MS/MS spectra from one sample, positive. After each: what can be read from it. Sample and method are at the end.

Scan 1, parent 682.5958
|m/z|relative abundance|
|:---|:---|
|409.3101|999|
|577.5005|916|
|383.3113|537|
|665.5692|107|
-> Tentative composition C41H80NO6+. This scan alone may not settle the call. Much of the strong signal is not assigned to this ion. Eluted at 1470 s.

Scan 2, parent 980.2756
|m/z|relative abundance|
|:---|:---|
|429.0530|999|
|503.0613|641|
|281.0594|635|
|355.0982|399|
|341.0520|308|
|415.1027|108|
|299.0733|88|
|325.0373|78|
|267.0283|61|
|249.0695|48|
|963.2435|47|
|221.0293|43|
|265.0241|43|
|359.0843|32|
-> C45H51NNaO22+; most likely C45H51NO22 as [M+Na]+. No structure assigned. This scan alone may not settle the call. Eluted at 1473 s.
Peaks:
221.0293: C7H9O8+
299.0733: C11H16NaO8+
325.0373: C8H14NaO12+
341.0520: C17H11NO7+•
355.0982: C14H20NaO9+
415.1027: C21H19O9+

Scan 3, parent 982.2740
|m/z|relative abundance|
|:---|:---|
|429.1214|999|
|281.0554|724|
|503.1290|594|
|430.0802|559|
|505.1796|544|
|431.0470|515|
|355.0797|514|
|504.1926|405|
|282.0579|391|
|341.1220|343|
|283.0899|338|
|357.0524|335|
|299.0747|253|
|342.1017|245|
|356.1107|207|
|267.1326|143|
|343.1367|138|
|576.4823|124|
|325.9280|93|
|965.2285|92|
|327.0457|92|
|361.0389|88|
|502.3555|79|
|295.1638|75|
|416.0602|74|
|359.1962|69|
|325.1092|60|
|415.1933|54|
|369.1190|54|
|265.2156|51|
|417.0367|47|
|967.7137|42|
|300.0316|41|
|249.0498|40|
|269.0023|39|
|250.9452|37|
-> Tentative composition C43H52NO25+. This scan alone may not settle the call. Eluted at 1473 s.
Peaks:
265.2156: C17H29O2+
299.0747: C13H15O8+
341.1220: C16H21O8+
342.1017: C11H20NO11+
343.1367: C16H23O8+
355.0797: C19H15O7+
356.1107: C19H18NO6+
361.0389: C13H13O12+
369.1190: C17H21O9+
416.0602: C19H14NO10+
429.1214: C15H25O14+
430.0802: C13H20NO15+
505.1796: C36H25O3+

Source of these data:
Instrument: LTQ Velos ETD
Study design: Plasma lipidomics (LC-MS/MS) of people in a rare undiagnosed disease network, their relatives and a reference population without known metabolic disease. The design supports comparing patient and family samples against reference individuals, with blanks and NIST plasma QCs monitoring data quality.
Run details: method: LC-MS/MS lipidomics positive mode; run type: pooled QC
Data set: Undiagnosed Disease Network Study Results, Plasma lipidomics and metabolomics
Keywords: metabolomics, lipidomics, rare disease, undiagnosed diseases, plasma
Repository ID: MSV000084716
